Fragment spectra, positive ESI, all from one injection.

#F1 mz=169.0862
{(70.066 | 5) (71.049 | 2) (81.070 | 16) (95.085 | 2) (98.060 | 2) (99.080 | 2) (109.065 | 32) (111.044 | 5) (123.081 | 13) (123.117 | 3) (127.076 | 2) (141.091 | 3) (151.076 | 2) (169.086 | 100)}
Precursor loses CH2O2 to 123.081, C2H4O2 to 109.065. Small ions: 151.076 C9H11O2+, 141.091 C8H13O2+, 127.076 C7H11O2+, 123.081 C8H11O+, 111.044 C6H7O2+, 109.065 C7H9O+, 99.080 C6H11O+, 98.060 C5H8NO+, 95.085 C7H11+, 81.070 C6H9+, 71.049 C4H7O+. Retention 490 s.

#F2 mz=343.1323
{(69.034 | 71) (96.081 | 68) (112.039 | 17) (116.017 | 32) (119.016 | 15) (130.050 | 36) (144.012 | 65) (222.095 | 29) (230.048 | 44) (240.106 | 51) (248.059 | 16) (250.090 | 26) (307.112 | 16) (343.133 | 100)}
Ion formula probably C15H23N2O5S+. Likely class: Carboxylic acids and derivatives. Retention 496 s.
Peaks:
343.133 C15H23N2O5S+ (precursor)
307.112 C15H19N2O3S+ loss of 2 H2O
250.090 C13H16NO2S+ loss of C2H7NO3
248.059 C9H14NO5S+ loss of C6H9N
240.106 C12H18NO2S+
230.048 C9H12NO4S+
222.095 C12H16NOS+
144.012 C5H6NO2S+
130.050 C5H8NO3+
119.016 C4H7O2S+
116.017 C4H6NOS+
112.039 C5H6NO2+
96.081 C6H10N+
69.034 C4H5O+

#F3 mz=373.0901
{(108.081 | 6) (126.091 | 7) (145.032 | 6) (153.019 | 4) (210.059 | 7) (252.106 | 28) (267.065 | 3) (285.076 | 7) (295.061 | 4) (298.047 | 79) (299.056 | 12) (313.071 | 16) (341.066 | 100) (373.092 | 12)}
Small ions: 126.091 C7H12NO+, 108.081 C7H10N+. Retention 497 s.

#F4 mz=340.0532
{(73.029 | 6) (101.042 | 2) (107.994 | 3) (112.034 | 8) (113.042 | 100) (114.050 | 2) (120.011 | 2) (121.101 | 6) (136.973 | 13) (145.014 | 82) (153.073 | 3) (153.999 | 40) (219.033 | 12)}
Candidate ion formulas, none certain: C11H18NO7S2+ 0.10. Precursor loses C8H13NO5 to 136.973. Small ions: 121.101 C9H13+, 73.029 C3H5O2+. Retention 501 s.

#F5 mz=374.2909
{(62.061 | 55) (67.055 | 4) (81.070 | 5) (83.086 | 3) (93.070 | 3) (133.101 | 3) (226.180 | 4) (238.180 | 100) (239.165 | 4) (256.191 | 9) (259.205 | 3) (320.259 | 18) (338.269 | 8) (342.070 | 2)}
Composition C20H40NO5+; not identified further. Some main peaks are unassigned, so the spectrum may be mixed. Retention 501 s.

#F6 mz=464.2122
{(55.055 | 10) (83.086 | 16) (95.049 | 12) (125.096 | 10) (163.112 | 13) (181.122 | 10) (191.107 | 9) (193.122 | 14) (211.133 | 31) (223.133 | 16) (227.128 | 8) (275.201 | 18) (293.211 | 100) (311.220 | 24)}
Candidate ion formulas, none certain: C20H34NO11+ 0.50. Small ions: 163.112 C11H15O+, 125.096 C8H13O+, 95.049 C6H7O+, 83.086 C6H11+, 55.055 C4H7+. Retention 506 s.

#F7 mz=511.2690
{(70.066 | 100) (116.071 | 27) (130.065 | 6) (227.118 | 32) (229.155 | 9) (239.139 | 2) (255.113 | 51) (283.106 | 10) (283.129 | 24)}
Small ions: 130.065 C9H8N+, 116.071 C5H10NO2+, 70.066 C4H8N+. Possible markers: 70.066 (proline immonium). Retention 508 s.

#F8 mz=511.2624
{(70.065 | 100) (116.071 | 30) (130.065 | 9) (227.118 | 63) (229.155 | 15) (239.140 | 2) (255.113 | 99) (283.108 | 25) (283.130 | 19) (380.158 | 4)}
Small ions: 130.065 C9H8N+, 116.071 C5H10NO2+, 70.065 C4H8N+. Possible markers: 70.065 (proline immonium). Retention 509 s.

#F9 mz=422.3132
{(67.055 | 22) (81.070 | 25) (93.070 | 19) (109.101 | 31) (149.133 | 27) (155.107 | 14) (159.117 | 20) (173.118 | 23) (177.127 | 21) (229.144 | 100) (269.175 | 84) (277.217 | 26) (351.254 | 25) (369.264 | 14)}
A weak lead: MG 18:1;O3, C21H40O7, [M+NH4]+. Retention 513 s.
Peaks:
369.264 C21H37O5+ loss of 2 H2O + NH3
351.254 C21H35O4+ loss of H9NO3
277.217 C18H29O2+
229.144 C12H21O4+
177.127 C12H17O+
173.118 C9H17O3+
159.117 C12H15+
155.107 C9H15O2+
149.133 C11H17+
109.101 C8H13+
93.070 C7H9+
81.070 C6H9+
67.055 C5H7+

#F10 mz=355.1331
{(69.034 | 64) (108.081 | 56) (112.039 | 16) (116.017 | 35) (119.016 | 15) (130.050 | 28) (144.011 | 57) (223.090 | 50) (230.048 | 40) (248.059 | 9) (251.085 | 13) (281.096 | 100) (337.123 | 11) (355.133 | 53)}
Likely formula C16H22N2O5S ([M+H]+, ion C16H23N2O5S+). Retention 514 s.
Peaks:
355.133 C16H23N2O5S+ (precursor)
337.123 C16H21N2O4S+ loss of H2O
281.096 C13H17N2O3S+ loss of C3H6O2
251.085 C12H15N2O2S+
248.059 C9H14NO5S+
230.048 C9H12NO4S+
223.090 C11H15N2OS+
144.011 C5H6NO2S+
130.050 C5H8NO3+
119.016 C4H7O2S+
116.017 C4H6NOS+
112.039 C5H6NO2+
108.081 C7H10N+
69.034 C4H5O+

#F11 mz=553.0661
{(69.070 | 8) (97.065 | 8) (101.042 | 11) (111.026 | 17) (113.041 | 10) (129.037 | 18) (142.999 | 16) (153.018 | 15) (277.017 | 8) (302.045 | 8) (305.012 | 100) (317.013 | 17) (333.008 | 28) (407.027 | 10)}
Small ions: 97.065 C6H9O+, 69.070 C5H9+. Retention 515 s.

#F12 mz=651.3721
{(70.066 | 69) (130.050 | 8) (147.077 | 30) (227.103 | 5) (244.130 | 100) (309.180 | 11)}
Ion formula probably C31H51N6O9+. Retention 516 s.
Peaks:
309.180 C14H23N5O3+•
244.130 C10H18N3O4+
227.103 C10H15N2O4+
147.077 C5H11N2O3+
130.050 C5H8NO3+
70.066 C4H8N+

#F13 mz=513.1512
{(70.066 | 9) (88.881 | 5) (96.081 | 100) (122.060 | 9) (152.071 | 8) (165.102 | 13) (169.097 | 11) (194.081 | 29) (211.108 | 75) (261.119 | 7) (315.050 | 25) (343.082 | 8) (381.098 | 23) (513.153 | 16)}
Candidate ion formulas, none certain: C25H25N2O10+ 0.49. Small ions: 169.097 C8H13N2O2+, 165.102 C9H13N2O+, 152.071 C8H10NO2+, 122.060 C7H8NO+, 96.081 C6H10N+, 70.066 C4H8N+. Retention 521 s.

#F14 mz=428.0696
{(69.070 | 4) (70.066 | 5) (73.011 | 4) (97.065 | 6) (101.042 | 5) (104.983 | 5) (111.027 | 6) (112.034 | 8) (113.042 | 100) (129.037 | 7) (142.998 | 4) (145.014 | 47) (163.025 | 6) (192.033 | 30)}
Small ions: 97.065 C6H9O+, 70.066 C4H8N+. Retention 525 s.

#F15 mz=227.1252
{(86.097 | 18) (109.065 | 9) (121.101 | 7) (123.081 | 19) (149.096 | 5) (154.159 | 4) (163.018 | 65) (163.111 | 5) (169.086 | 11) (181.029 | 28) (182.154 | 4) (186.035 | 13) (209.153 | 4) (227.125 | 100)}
Small ions: 86.097 C5H12N+. Possible markers: 86.097 (leucine or isoleucine immonium). Retention 527 s.

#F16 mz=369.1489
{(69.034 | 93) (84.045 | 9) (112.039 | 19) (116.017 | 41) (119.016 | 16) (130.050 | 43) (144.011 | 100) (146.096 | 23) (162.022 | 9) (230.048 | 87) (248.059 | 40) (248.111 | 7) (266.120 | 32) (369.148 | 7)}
Candidate ion formulas, none certain: C17H25N2O5S+ 0.16. Small ions: 146.096 C10H12N+, 130.050 C5H8NO3+, 112.039 C5H6NO2+, 84.045 C4H6NO+, 69.034 C4H5O+. Retention 537 s.

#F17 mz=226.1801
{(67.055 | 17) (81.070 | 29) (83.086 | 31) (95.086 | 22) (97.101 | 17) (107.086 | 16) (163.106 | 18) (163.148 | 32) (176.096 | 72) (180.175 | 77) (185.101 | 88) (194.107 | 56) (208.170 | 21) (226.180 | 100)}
Composition C13H24NO2+; not identified further. Retention 545 s.
Peaks:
226.180 C13H24NO2+ (precursor)
208.170 C13H22NO+ loss of H2O
180.175 C12H22N+ loss of CH2O2
163.148 C12H19+ loss of CH5NO2
107.086 C8H11+
97.101 C7H13+
95.086 C7H11+
83.086 C6H11+
81.070 C6H9+
67.055 C5H7+

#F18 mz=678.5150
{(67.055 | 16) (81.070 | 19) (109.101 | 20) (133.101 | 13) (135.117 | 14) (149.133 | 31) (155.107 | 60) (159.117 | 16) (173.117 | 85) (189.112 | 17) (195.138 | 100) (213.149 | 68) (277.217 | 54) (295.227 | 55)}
Likely formula C36H68O10 ([M+NH4]+, ion C36H72NO10+). Retention 546 s.
Peaks:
295.227 C18H31O3+
277.217 C18H29O2+
213.149 C12H21O3+
195.138 C12H19O2+
189.112 C9H17O4+
173.117 C9H17O3+
159.117 C12H15+
155.107 C9H15O2+
149.133 C11H17+
135.117 C10H15+
133.101 C10H13+
109.101 C8H13+
81.070 C6H9+
67.055 C5H7+

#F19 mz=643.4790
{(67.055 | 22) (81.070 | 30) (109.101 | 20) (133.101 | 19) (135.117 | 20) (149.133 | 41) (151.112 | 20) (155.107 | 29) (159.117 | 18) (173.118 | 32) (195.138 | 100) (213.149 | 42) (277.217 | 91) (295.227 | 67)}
Ion formula probably C36H67O9+. Another ion of the same compound would help confirm this. Retention 547 s.
Peaks:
295.227 C18H31O3+
277.217 C18H29O2+
213.149 C12H21O3+
195.138 C12H19O2+
173.118 C9H17O3+
159.117 C12H15+
155.107 C9H15O2+
151.112 C10H15O+
149.133 C11H17+
135.117 C10H15+
133.101 C10H13+
109.101 C8H13+
81.070 C6H9+
67.055 C5H7+

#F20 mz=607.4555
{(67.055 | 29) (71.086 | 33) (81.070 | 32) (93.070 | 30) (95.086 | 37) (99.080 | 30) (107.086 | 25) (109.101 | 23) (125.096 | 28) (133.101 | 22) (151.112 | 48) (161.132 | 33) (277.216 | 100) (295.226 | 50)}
Ion formula probably C36H63O7+. Another ion of the same compound would help confirm this. Retention 547 s.
Peaks:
295.226 C18H31O3+
277.216 C18H29O2+
161.132 C12H17+
151.112 C10H15O+
133.101 C10H13+
125.096 C8H13O+
109.101 C8H13+
107.086 C8H11+
99.080 C6H11O+
95.086 C7H11+
93.070 C7H9+
81.070 C6H9+
71.086 C5H11+
67.055 C5H7+

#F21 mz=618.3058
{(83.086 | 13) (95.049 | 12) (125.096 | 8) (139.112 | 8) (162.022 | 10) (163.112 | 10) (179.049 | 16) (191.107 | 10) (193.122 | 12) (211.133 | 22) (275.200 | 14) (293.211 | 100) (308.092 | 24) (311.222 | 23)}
Ion formula probably C28H48N3O10S+. This spectrum alone may not be enough to confirm it. Retention 552 s.
Peaks:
311.222 C18H31O4+
293.211 C18H29O3+
275.200 C18H27O2+
211.133 C12H19O3+
193.122 C12H17O2+
191.107 C12H15O2+
163.112 C11H15O+
162.022 C5H8NO3S+
139.112 C9H15O+
125.096 C8H13O+
95.049 C6H7O+
83.086 C6H11+

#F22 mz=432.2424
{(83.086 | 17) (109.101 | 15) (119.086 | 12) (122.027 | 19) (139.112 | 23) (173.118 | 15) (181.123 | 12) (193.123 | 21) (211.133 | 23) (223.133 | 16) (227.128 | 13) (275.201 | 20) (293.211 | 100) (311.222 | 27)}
Ion formula probably C21H38NO6S+. Retention 552 s.
Peaks:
311.222 C18H31O4+
293.211 C18H29O3+
275.201 C18H27O2+
227.128 C12H19O4+
223.133 C13H19O3+
211.133 C12H19O3+
193.123 C12H17O2+
181.123 C11H17O2+
173.118 C9H17O3+
139.112 C9H15O+
122.027 C3H8NO2S+
119.086 C9H11+
109.101 C8H13+
83.086 C6H11+

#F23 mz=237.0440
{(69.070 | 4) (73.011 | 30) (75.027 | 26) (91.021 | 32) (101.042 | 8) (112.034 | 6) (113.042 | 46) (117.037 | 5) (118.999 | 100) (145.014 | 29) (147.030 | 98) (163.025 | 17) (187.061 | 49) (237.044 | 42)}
Likely formula C9H16OS3 ([M+H]+, ion C9H17OS3+). Retention 554 s.
Peaks:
237.044 C9H17OS3+ (precursor)
187.061 C9H15S2+ loss of H2OS
163.025 C6H11OS2+ loss of C3H6S
147.030 C6H11S2+ loss of C3H6OS
145.014 C6H9S2+ loss of C3H8OS
118.999 C4H7S2+
117.037 C5H9OS+
113.042 C6H9S+
101.042 C5H9S+
91.021 C3H7OS+
75.027 C3H7S+
73.011 C3H5S+
69.070 C5H9+

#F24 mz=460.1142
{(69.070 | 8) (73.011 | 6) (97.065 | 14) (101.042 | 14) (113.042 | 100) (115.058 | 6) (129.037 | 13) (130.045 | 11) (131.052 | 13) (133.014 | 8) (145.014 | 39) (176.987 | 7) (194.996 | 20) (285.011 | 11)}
Small ions: 97.065 C6H9O+, 69.070 C5H9+. Retention 556 s.

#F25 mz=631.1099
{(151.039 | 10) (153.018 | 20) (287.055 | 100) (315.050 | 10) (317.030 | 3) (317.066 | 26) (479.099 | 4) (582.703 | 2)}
Ion formula probably C32H23O14+. Retention 559 s.
Structure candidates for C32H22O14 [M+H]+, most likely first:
COc1cc(O)c2c(=O)c(O)c(-c3ccc4c(c3)OC3(O)C(=O)c5c(O)cc(O)cc5OC3(c3ccc(O)c(OC)c3)O4)oc2c1 (in silico): 7%
COc1cc(O)c2c(=O)c(O)c(-c3ccc4c(c3)OC3(O)C(=O)c5c(O)cc(O)cc5OC3(c3ccc(OC)c(O)c3)O4)oc2c1 (in silico): 4%
other: 89%
Peaks:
317.066 C16H13O7+
315.050 C16H11O7+
287.055 C15H11O6+
153.018 C7H5O4+
151.039 C8H7O3+

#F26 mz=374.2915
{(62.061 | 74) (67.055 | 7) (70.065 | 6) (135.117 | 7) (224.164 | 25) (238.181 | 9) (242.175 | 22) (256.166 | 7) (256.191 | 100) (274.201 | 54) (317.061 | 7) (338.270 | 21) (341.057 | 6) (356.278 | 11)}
Ion formula probably C20H40NO5+. A better scan would help confirm this. Retention 564 s.
Peaks:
338.270 C20H36NO3+ loss of 2 H2O
274.201 C14H28NO4+
256.191 C14H26NO3+
242.175 C13H24NO3+
135.117 C10H15+
67.055 C5H7+

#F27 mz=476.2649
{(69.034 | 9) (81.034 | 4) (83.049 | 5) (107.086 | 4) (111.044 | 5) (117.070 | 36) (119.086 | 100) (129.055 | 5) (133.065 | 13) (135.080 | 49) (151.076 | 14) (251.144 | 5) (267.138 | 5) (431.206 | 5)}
Ion formula probably C26H38NO7+. Retention 571 s.
Peaks:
431.206 C24H31O7+ loss of C2H7N
267.138 C18H19O2+
251.144 C18H19O+
151.076 C9H11O2+
135.080 C9H11O+
133.065 C9H9O+
129.055 C6H9O3+
119.086 C9H11+
117.070 C9H9+
111.044 C6H7O2+
83.049 C5H7O+
69.034 C4H5O+

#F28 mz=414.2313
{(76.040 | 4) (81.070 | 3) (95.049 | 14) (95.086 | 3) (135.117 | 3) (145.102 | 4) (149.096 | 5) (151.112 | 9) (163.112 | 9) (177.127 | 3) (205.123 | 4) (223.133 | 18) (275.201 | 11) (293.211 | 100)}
Candidate ion formulas, none certain: C21H36NO5S+ 0.89. The first would be C21H35NO5S as [M+H]+. Under C21H36NO5S+: assigned ions: 293.211 C18H29O3+, 275.201 C18H27O2+, 223.133 C13H19O3+, 163.112 C11H15O+, 151.112 C10H15O+, 149.096 C10H13O+, 95.049 C6H7O+, 76.040 C2H6NO2+. Retention 572 s.

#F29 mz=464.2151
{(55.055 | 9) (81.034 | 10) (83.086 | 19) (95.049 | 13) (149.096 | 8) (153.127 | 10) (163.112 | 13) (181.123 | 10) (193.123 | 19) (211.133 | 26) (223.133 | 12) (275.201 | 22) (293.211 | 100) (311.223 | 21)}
Small ions: 163.112 C11H15O+, 153.127 C10H17O+, 149.096 C10H13O+, 95.049 C6H7O+, 83.086 C6H11+, 81.034 C5H5O+, 55.055 C4H7+. Retention 572 s.

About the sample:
Sample origin: Bacteroides thetaiotaomicron
Acquired on: Q Exactive
Strain: VPI-5482
Method: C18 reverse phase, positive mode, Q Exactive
Extract: C18 SPE, methanol-water (1:1)
Treatment: Onions extract
Medium: PSB
Time: 72 h
Dataset: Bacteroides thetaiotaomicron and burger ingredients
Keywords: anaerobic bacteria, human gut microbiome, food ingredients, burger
